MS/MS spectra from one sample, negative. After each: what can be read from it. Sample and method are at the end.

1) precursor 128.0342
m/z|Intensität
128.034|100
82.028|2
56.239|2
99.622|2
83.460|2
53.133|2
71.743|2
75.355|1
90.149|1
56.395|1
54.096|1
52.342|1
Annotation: Composition C5H6NO3-; not identified further. A better scan would help confirm this. Retention 2.7 min. Energy setting: 30.

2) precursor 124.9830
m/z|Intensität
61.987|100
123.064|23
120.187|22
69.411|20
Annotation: Reads as inorganic or metal-containing ion. A better scan would help confirm this. Estimated probability 0.78. Retention 2.6 min. Energy setting: 30.

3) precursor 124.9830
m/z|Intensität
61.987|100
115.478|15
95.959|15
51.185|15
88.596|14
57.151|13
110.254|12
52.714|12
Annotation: Reads as inorganic or metal-containing ion. A better scan would help confirm this. Estimated probability 0.78. Retention 2.7 min. Energy setting: 30.

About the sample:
Source: Arabidopsis thaliana
Mass spectrometer: Thermo Q Exactive HF hybrid Orbitrap
Method: HILIC amide, negative mode
Material: plant tissue
Study: Arabidopsis Nit1 knockout metabolomics
